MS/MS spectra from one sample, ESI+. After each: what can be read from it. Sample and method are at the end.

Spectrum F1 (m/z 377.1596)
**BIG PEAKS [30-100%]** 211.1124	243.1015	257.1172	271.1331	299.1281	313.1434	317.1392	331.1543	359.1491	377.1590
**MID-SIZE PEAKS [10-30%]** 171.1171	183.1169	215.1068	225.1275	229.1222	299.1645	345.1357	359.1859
Ion formula C20H25O7+; adduct and structure open. This scan alone may not settle the call. tR 6.9 min.
Fragment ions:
377.1590: C20H25O7+ precursor
359.1491: C20H23O6+ (H2O lost)
345.1357: C19H21O6+ (CH4O lost)
331.1543: C19H23O5+ (CH2O2 lost)
317.1392: C18H21O5+ (C2H4O2 lost)
313.1434: C19H21O4+ (CH2O2 + H2O lost)
299.1645: C19H23O3+ (CH2O4 lost)
299.1281: C18H19O4+ (C2H6O3 lost)
271.1331: C17H19O3+
257.1172: C16H17O3+
243.1015: C15H15O3+
229.1222: C15H17O2+
225.1275: C16H17O+
215.1068: C14H15O2+
211.1124: C15H15O+
183.1169: C14H15+
171.1171: C13H15+

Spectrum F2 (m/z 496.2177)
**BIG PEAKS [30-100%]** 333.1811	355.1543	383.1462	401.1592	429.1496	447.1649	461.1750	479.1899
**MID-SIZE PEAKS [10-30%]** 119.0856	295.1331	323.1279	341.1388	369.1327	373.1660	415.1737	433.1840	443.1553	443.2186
Ion C24H34NO10+, likely [M+NH4]+ of C24H30O10; structure open. This scan alone may not settle the call. tR 6.8 min.
Fragment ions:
447.1649: C23H27O9+ (CH7NO lost)
373.1660: C21H25O6+
355.1543: C21H23O5+
119.0856: C9H11+

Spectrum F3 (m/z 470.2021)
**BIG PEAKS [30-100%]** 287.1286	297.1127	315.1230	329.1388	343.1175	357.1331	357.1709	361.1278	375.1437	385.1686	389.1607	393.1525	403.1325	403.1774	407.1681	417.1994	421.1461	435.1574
Ion formula C22H32NO10+; adduct and structure open. tR 6.8 min.

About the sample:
Source given for the study: environmental samples
Mass spectrometer: Q Exactive
Preparation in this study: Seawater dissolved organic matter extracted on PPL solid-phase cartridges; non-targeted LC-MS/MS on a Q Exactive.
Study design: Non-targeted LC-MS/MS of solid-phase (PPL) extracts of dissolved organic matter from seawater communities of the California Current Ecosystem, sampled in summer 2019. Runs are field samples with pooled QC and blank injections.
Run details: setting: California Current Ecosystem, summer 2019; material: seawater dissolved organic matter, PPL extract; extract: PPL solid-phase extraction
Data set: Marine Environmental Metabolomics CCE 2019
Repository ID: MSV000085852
